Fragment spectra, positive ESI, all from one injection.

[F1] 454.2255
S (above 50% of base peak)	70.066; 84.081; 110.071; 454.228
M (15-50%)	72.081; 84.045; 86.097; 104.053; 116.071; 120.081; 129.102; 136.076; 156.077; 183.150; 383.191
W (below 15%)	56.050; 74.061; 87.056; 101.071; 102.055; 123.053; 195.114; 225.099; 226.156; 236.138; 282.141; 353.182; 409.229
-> Peaks explained: 110.071 C5H8N3+, 84.081 C5H10N+, 70.066 C4H8N+. Tentative composition C18H33N5NaO7+. Observed at 39 s.
Possible structures for C18H33N5O7 [M+Na]+ (probability): 9% CC(C)CC(NC(=O)C(N)CCC(N)=O)C(=O)NC(C)C(=O)NC(C(=O)O)C(C)O (in silico); 4% CCC(C)C(NC(=O)C(N)CCC(N)=O)C(=O)NC(C)C(=O)NC(C(=O)O)C(C)O (in silico); 87% something else

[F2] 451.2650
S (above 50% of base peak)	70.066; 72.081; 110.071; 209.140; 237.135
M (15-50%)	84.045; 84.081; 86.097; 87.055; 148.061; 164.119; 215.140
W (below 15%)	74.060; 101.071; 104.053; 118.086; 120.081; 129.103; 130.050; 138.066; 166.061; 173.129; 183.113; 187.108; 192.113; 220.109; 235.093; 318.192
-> Assigned ions: 237.135 C11H17N4O2+, 209.140 C10H17N4O+. Likely formula C21H34N6O5 ([M+H]+, ion C21H35N6O5+). Observed at 40 s.
Possible structures for C21H34N6O5 [M+H]+ (probability): 6% CC(C)C(N)C(=O)NC(Cc1cnc[nH]1)C(=O)N1CCCC1C(=O)NC(C(=O)O)C(C)C (in silico); 4% CC(C)C(N)C(=O)NC(Cc1cnc[nH]1)C(=O)NC(C(=O)N1CCCC1C(=O)O)C(C)C (in silico); 90% something else

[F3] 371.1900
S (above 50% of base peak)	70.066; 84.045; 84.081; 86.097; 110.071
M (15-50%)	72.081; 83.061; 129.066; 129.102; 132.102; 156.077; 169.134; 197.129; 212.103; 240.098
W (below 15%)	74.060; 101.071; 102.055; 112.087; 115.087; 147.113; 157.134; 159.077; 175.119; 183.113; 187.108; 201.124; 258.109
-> Tentative composition C14H28N4NaO6+. This ion alone may not settle the call. Observed at 41 s.

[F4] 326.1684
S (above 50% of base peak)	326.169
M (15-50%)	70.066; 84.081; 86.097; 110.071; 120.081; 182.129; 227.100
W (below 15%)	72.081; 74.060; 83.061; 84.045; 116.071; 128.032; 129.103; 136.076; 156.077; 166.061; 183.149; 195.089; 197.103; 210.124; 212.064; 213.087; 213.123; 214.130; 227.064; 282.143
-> Main product ions: 182.129 C9H16N3O+, 120.081 C8H10N+, 110.071 C5H8N3+, 86.097 C5H12N+, 84.081 C5H10N+, 70.066 C4H8N+. Tentative composition C13H25N3NaO5+. Observed at 41 s.

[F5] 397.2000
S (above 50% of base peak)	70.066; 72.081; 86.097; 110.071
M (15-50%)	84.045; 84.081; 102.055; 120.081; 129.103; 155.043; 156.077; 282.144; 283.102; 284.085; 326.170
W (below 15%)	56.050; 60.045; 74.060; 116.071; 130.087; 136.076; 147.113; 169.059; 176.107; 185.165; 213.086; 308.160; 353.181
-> Low-mass fragments fit 156.077 C6H10N3O2+, 120.081 C8H10N+, 110.071 C5H8N3+, 86.097 C5H12N+, 84.081 C5H10N+, 84.045 C4H6NO+, 72.081 C4H10N+, 70.066 C4H8N+. Often a marker: 120.081 (phenylalanine immonium), 110.071 (histidine immonium), 86.097 (leucine or isoleucine immonium); isomers are possible. Observed at 40 s.

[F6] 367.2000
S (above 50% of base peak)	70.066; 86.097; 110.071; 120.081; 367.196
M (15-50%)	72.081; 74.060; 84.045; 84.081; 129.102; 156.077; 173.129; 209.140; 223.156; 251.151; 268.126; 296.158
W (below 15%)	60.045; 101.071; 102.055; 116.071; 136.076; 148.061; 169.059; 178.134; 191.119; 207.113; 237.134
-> Low-mass fragments fit 173.129 C8H17N2O2+, 120.081 C8H10N+, 110.071 C5H8N3+, 86.097 C5H12N+, 84.081 C5H10N+, 84.045 C4H6NO+, 72.081 C4H10N+, 70.066 C4H8N+. Often a marker: 120.081 (phenylalanine immonium), 110.071 (histidine immonium), 86.097 (leucine or isoleucine immonium); isomers are possible. Observed at 40 s.

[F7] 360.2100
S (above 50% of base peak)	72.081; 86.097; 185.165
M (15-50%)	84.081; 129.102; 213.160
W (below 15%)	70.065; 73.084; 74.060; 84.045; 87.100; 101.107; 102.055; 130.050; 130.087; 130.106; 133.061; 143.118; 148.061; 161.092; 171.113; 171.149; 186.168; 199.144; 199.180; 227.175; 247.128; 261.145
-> Low-mass fragments fit 171.149 C9H19N2O+, 161.092 C6H13N2O3+, 86.097 C5H12N+, 84.081 C5H10N+, 72.081 C4H10N+, 70.065 C4H8N+. Often a marker: 86.097 (leucine or isoleucine immonium), 84.081 (lysine or pipecolate immonium); isomers are possible. Observed at 39 s.

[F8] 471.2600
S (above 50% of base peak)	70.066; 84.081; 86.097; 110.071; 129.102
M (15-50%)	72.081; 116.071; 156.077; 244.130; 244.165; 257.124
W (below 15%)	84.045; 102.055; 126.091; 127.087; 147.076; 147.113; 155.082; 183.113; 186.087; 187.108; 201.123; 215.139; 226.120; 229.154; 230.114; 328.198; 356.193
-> Low-mass fragments fit 156.077 C6H10N3O2+, 116.071 C5H10NO2+, 110.071 C5H8N3+, 86.097 C5H12N+, 84.081 C5H10N+, 84.045 C4H6NO+, 72.081 C4H10N+, 70.066 C4H8N+. Often a marker: 110.071 (histidine immonium), 86.097 (leucine or isoleucine immonium), 84.081 (lysine or pipecolate immonium); isomers are possible. Ranked ion formulas (unconfirmed): C25H35N4O5+ 0.12. Observed at 39 s.

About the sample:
Organism or sample type: Mus musculus
Instrument: Q Exactive
Sample metadata: extract: methanol-water (1:1); method: reverse phase C18, positive ESI, Q Exactive
Data set: ABX 3D Mouse Plates 1-16
Accession: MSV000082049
